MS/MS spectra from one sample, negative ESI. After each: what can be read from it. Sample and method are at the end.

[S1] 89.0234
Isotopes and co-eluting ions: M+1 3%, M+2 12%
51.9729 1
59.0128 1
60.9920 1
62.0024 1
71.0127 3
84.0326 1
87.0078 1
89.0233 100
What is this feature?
Precursor loses H2O to 71.0127, C2H4 to 60.9920, CH2O to 59.0128. Eluted at 1.0 min. CE 30.

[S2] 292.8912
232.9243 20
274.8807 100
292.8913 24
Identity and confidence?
Ion formula probably C5H3Cl2O8S-. Estimated probability 0.70. Eluted at 0.9 min. CE 30.
Peaks: 292.8913: precursor; 274.8807: C5HCl2O7S- (loss of H2O); 232.9243: C4H3Cl2O7- (loss of COS)

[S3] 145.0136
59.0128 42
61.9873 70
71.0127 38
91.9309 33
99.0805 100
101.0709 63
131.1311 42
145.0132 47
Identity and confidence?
Ion formula probably C5H5O5-. The spectrum may be mixed. Eluted at 0.9 min. CE 30.

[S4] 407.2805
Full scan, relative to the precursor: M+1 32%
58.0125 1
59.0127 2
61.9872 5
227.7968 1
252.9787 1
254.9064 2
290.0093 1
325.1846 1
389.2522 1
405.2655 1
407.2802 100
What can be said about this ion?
Ion formula probably C24H39O5-. Eluted at 1.0 min. CE 30.

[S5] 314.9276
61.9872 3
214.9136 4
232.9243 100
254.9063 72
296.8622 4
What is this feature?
Likely inorganic or metal-containing ion. Estimated probability 0.80. Eluted at 1.0 min. CE 30.

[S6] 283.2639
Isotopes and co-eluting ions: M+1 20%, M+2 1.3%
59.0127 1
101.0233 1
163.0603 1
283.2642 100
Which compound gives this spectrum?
Ion C18H35O2-, likely [M-H]- of C18H36O2; structure open. Eluted at 0.9 min. CE 30.

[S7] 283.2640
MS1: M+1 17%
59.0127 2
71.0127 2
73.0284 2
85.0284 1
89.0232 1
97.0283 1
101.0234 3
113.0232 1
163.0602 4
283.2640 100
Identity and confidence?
Ion C18H35O2-, likely [M-H]- of C18H36O2; structure open. Eluted at 1.0 min. CE 30.

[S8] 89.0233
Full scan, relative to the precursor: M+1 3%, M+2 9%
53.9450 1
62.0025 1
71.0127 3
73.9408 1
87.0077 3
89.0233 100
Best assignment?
Precursor loses H2O to 71.0127. Eluted at 0.9 min. CE 30.

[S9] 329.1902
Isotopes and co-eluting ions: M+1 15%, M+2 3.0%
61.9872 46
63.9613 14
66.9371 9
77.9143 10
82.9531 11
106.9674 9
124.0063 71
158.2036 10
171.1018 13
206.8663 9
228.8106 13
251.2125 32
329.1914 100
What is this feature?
Tentative formulas, best first: C16H29N2O3S- (score 0.75, explains 62%). Assuming C16H29N2O3S-: main product ions: 251.2125 C15H27N2O-, 171.1018 C9H15O3-, 124.0063 C2H6NO3S-. Eluted at 0.9 min. CE 30.

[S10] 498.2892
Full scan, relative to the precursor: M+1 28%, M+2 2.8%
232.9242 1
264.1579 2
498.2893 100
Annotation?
Tentatively Taurochenodeoxycholic acid, CC(CCC(=O)NCCS(=O)(=O)O)C1CCC2C3C(O)CC4CC(O)CCC4(C)C3CCC12C or a related isomer (C26H45NO6S, [M-H]-). Estimated probability 0.57. Eluted at 1.0 min. CE 30.
Peaks: 498.2893: precursor; 264.1579: C15H22NO3-

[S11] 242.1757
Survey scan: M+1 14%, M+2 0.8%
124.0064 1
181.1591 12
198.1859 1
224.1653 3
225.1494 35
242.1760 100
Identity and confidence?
Ion formula probably C13H24NO3-. The call may need more than this one scan. Eluted at 1.0 min. CE 30.

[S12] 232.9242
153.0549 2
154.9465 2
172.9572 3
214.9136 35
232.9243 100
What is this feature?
Likely inorganic or metal-containing ion. Estimated probability 0.80. Eluted at 1.0 min. CE 30.

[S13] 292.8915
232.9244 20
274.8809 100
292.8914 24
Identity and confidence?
Likely inorganic or metal-containing ion. This scan alone may not settle the call. Estimated probability 0.78. Eluted at 1.0 min. CE 30.

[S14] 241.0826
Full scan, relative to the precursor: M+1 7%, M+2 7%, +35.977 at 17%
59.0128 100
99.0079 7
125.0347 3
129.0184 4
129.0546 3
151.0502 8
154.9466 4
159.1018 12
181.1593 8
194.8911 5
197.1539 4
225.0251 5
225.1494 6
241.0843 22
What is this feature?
Tentatively Thymidine, Cc1cn(C2CC(O)C(CO)O2)c(=O)[nH]c1=O (C10H14N2O5, [M-H]-). Likely class: Pyrimidine nucleosides. Estimated probability 0.61. Eluted at 1.0 min. CE 30.
Structure candidates for C10H14N2O5 [M-H]-, most likely first: Thymidine, Cc1cn(C2CC(O)C(CO)O2)c(=O)[nH]c1=O 61%; COc1ccn(C2CC(O)C(CO)O2)c(=O)n1 3%; other 36%
Peaks: 241.0843: precursor; 151.0502: C7H7N2O2- (loss of C3H6O3); 99.0079: C4H3O3-; 59.0128: C2H3O2-

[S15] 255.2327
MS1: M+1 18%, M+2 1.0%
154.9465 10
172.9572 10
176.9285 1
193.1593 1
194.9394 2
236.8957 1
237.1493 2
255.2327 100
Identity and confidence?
Ion C16H31O2-, likely [M-H]- of C16H32O2; structure open. Eluted at 1.0 min. CE 30.

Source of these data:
Sample origin: Mus musculus
MS platform: Thermo Q Exactive HF-X Orbitrap
Material: Liver
Genotype: hepatic Pptc7 knockout
Treatment: fasting 18 h
Method: HILIC negative mode
Extract: acetonitrile/methanol/water 4/4/2
This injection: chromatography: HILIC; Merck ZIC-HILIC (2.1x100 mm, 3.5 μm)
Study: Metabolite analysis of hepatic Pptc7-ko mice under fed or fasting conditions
